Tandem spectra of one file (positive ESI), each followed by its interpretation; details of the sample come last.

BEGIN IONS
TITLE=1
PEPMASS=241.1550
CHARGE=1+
58.066 2 C3H8N+
84.081 2 C5H10N+
85.029 1 C4H5O2+
86.060 1 C4H8NO+
87.044 3 C4H7O2+
95.049 1 C6H7O+
97.029 1 C5H5O2+
99.044 2 C5H7O2+
109.029 1 C6H5O2+
109.065 1 C7H9O+
112.039 1 C5H6NO2+
120.081 1 C8H10N+
124.039 2 C6H6NO2+
126.055 2 C6H8NO2+
127.039 1 C6H7O3+
128.107 2 C7H14NO+
148.076 3 C9H10NO+ (loss of C3H11NO2)
150.055 2
164.070 3 C9H10NO2+ (loss of C3H11NO)
178.086 2 C10H12NO2+ (loss of C2H9NO)
194.082 1
196.097 6 C10H14NO3+ (loss of C2H7N)
222.077 1
222.112 1
223.109 1
224.056 1
224.090 2
241.155 100 C12H21N2O3+ precursor
END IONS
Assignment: Tentative composition C12H21N2O3+. Estimated probability 0.78. It comes off at 22 s.

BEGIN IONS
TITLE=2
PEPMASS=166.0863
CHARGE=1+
56.965 3
71.049 3 C4H7O+ (loss of C5H5NO)
73.029 3 C3H5O2+ (loss of C6H7N)
79.055 3 C6H7+ (loss of C3H5NO2)
84.960 22
91.054 3 C7H7+ (loss of C2H5NO2)
93.070 4 C7H9+ (loss of C2H3NO2)
95.049 7 C6H7O+ (loss of C3H5NO)
102.970 5
105.033 3 C7H5O+ (loss of C2H7NO)
107.049 4 C7H7O+ (loss of C2H5NO)
107.086 4 C8H11+ (loss of CHNO2)
109.065 4 C7H9O+ (loss of C2H3NO)
110.060 3 C6H8NO+ (loss of C3H4O)
120.081 12 C8H10N+ (loss of CH2O2)
121.065 5 C8H9O+ (loss of CH3NO)
122.060 3 C7H8NO+ (loss of C2H4O)
123.044 5 C7H7O2+ (loss of C2H5N)
123.068 3
123.081 4
125.060 4 C7H9O2+ (loss of C2H3N)
142.967 6
147.055 7
148.040 5
148.076 55 C9H10NO+ (loss of H2O)
149.061 3
149.080 5
166.086 100 C9H12NO2+ precursor
END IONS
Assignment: Ion C9H12NO2+, likely [M+H]+ of C9H11NO2; structure open. Estimated probability 0.80. It comes off at 22 s.

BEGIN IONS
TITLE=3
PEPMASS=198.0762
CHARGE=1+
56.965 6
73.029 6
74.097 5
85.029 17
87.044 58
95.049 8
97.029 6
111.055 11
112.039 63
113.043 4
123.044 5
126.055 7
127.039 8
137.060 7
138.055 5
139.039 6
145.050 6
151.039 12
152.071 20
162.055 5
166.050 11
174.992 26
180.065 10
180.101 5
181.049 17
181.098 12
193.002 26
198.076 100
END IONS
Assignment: Reads as calcium adduct ion (CaC3H16N3O4+). Estimated probability 0.56. It comes off at 21 s.

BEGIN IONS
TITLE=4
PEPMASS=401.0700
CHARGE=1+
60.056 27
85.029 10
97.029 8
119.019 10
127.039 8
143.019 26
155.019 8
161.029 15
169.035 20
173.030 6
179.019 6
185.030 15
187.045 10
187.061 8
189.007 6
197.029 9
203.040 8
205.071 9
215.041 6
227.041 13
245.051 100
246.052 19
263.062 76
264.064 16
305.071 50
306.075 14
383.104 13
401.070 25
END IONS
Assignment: Tentative formulas, best first: C10H18N4O11P+ (score 0.13, explains 96%). Fragments with one fitting formula: 85.029 C4H5O2+. It comes off at 18 s.

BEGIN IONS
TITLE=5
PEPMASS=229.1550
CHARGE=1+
58.066 1 C3H8N+
60.081 3 C3H10N+
70.065 8 C4H8N+
86.060 1 C4H8NO+
97.029 1 C5H5O2+
98.060 1 C5H8NO+
100.076 1 C5H10NO+
114.055 1 C5H8NO2+
124.076 2 C7H10NO+
126.055 1 C6H8NO2+
142.086 15 C7H12NO2+ (loss of C4H9NO)
143.090 1
160.097 1 C7H14NO3+ (loss of C4H7N)
170.081 1 C8H12NO3+ (loss of C3H9N)
194.081 2
212.128 1 C11H18NO3+ (loss of NH3)
229.155 100 C11H21N2O3+ precursor
END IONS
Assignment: Tentatively Tmap, CC(C(=O)N1CCCC1C(=O)[O-])[N+](C)(C)C (C11H21N2O3, [M]+). Class: Carboxylic acids and derivatives. Estimated probability 0.69. It comes off at 20 s.
Chance of each structure for C11H20N2O3 [M]+: 69% Tmap, CC(C(=O)N1CCCC1C(=O)[O-])[N+](C)(C)C; 31% none of these

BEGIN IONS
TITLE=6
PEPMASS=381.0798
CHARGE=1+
80.948 3
82.945 4
143.019 3 C2H7O7+
160.013 4
164.931 4
172.013 3
173.029 3 C3H9O8+
177.001 3 C3H6NaO7+
181.019 10
187.018 4
190.024 11
191.039 4
196.024 7
200.044 6
200.975 5
202.024 8
203.039 3 C4H11O9+
203.053 4 C6H12NaO6+
211.029 8
217.029 3
220.034 3
225.022 4 C4H10NaO9+
232.034 8
237.022 3
241.040 10
247.039 3
261.045 3
381.079 100 C15H18NaO10+ precursor
END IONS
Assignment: Tentative composition C15H18NaO10+. A better scan would help confirm this. Estimated probability 0.78. It comes off at 16 s.

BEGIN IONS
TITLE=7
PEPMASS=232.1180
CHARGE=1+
69.045 29
70.065 17 C4H8N+
71.050 16 C4H7O+
72.081 15 C4H10N+
83.049 15 C5H7O+
84.045 17 C4H6NO+
85.029 23 C4H5O2+
86.060 22 C4H8NO+
86.097 100 C5H12N+
87.044 43 C4H7O2+
95.049 17 C6H7O+
97.028 17 C5H5O2+
99.044 22 C5H7O2+
113.964 26
118.050 22 C4H8NO3+
125.060 27 C7H9O2+
127.087 16
130.086 20 C6H12NO2+
131.974 15
153.055 47 C8H9O3+ (loss of C2H9NO2)
155.034 22 C7H7O4+ (loss of C3H11NO)
171.063 22
174.991 19
186.113 26 C9H16NO3+ (loss of CH2O2)
200.128 36
214.108 24 C10H16NO4+ (loss of H2O)
214.144 71
232.119 36 C10H18NO5+ precursor
END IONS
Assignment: Tentative composition C10H18NO5+. Estimated probability 0.83. It comes off at 21 s.
Chance of each structure for C10H14O5 [M+NH4]+: 14% multiplolide A, CC1CC(O)C(O)C=CC2OC2C(=O)O1; 86% none of these

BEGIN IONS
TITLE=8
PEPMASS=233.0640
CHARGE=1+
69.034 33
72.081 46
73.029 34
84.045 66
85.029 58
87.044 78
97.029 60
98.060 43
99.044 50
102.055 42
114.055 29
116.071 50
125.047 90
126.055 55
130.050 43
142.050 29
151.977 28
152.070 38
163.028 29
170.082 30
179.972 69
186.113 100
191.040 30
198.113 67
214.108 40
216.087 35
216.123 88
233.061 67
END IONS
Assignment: Fragments with one fitting formula: 142.050 C6H8NO3+, 130.050 C5H8NO3+, 114.055 C5H8NO2+, 102.055 C4H8NO2+, 87.044 C4H7O2+, 85.029 C4H5O2+, 84.045 C4H6NO+, 73.029 C3H5O2+. Commonly read as 84.045 (glutamate or glutamine fragment), though other structures fit. It comes off at 19 s.

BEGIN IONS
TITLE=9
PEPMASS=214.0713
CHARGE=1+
70.065 38 C4H8N+
72.081 10
84.045 10 C4H6NO+
87.044 15 C4H7O2+
96.044 19 C5H6NO+
109.040 10
112.087 15
113.964 29
116.071 10 C5H10NO2+ (loss of C4H2O3)
123.055 12
125.060 10 C7H9O2+ (loss of C2H3NO3)
125.071 12
126.055 8 C6H8NO2+ (loss of C3H4O3)
127.050 10
128.034 8 C5H6NO3+ (loss of C4H6O2)
131.974 14
151.039 8 C8H7O3+ (loss of CH5NO2)
152.071 23 C8H10NO2+ (loss of CH2O3)
153.055 29 C8H9O3+ (loss of CH3NO2)
156.102 24
163.040 9
168.066 14 C8H10NO3+ (loss of CH2O2)
170.045 17 C7H8NO4+ (loss of C2H4O)
184.061 23 C8H10NO4+ (loss of CH2O)
195.113 12
196.060 16 C9H10NO4+ (loss of H2O)
197.094 11
214.071 100 C9H12NO5+ precursor
END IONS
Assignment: Tentative composition C9H12NO5+. Estimated probability 0.78. It comes off at 21 s.

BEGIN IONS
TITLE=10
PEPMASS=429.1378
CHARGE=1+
69.034 1 C4H5O+
71.050 1 C4H7O+
85.029 7 C4H5O2+
87.044 1 C4H7O2+
91.039 1 C3H7O3+
97.028 5 C5H5O2+
115.039 5 C5H7O3+
127.039 1 C6H7O3+
136.062 15
145.050 1 C6H9O4+
146.857 1
175.059 1
185.043 1
192.145 1
205.048 13
211.060 1 C10H11O5+
263.279 1
266.076 1
267.084 17 C11H16NaO6+
285.104 1
293.153 1
296.122 1
331.162 1
429.138 100 C17H26NaO11+ precursor
END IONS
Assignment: Tentatively COc1cc(C(O)C(O)CO)cc(OC)c1OC1OC(CO)C(O)C(O)C1O or a related isomer (C17H26O11, [M+Na]+). Estimated probability 0.60. It comes off at 21 s.
Chance of each structure for C17H26O11 [M+Na]+: 60% COc1cc(C(O)C(O)CO)cc(OC)c1OC1OC(CO)C(O)C(O)C1O; 40% none of these

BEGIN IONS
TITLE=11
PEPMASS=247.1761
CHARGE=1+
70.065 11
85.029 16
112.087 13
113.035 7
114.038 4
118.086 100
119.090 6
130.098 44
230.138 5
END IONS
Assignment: Tentative formulas, best first: C10H23N4O3+ (score 0.10, explains 84%). Fragments with one fitting formula: 118.086 C5H12NO2+, 70.065 C4H8N+. It comes off at 20 s.

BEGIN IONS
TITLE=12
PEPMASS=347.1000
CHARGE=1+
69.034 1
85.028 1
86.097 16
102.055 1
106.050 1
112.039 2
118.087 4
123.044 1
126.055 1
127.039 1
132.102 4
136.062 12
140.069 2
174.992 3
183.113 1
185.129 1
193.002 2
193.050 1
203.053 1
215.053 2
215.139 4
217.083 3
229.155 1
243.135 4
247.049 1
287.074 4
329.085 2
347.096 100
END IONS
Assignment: Fragments with one fitting formula: 118.087 C5H12NO2+, 112.039 C5H6NO2+, 106.050 C3H8NO3+, 102.055 C4H8NO2+, 86.097 C5H12N+, 85.028 C4H5O2+. Commonly read as 86.097 (leucine or isoleucine immonium), though other structures fit. It comes off at 22 s.

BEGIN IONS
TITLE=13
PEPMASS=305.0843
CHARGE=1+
73.029 5 C3H5O2+
85.028 6 C4H5O2+
97.029 5 C5H5O2+
119.019 6
124.040 3
127.039 4 C6H7O3+
142.050 3
143.019 7 C2H7O7+
143.082 3
155.018 4 C3H7O7+
157.035 3 C3H9O7+
158.996 4
161.029 9
170.035 4
170.997 6
173.029 5 C3H9O8+
185.029 7 C4H9O8+
189.007 5
200.045 3
203.040 6 C4H11O9+
206.044 7
215.051 12 C7H12NaO6+ (loss of C3H6O3)
245.050 10
263.061 3
265.023 5
270.134 3
288.144 4
305.084 100 C10H18NaO9+ precursor
END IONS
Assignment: Ion C10H18NaO9+, likely [M+Na]+ of C10H18O9; structure open. A better scan would help confirm this. Estimated probability 0.72. It comes off at 17 s.

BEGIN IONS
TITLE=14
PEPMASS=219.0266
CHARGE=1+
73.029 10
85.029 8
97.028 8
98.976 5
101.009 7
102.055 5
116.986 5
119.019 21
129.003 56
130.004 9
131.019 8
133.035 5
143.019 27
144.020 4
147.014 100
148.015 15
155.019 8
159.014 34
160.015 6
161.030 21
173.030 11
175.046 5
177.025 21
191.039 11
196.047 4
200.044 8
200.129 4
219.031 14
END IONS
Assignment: Tentative composition C6H12KO6+. A better scan would help confirm this. Some main peaks are unassigned, so the spectrum may be mixed. It comes off at 16 s.

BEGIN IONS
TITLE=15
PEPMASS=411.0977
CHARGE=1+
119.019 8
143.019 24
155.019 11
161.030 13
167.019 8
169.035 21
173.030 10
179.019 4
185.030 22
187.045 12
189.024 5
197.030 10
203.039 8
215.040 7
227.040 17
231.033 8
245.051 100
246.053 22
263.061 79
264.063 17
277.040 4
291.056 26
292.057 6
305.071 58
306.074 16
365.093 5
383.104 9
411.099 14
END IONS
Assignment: Tentative formulas, best first: C16H19N4O7S+ (score 0.26, explains 100%). It comes off at 16 s.

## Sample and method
Organism: Homo sapiens
Mass spectrometer: Q Exactive
This injection: time: day 3; method: C18 reverse phase, positive ESI, Q Exactive; extract: ethanol-water (9:1); material: oral cavity swab
Repository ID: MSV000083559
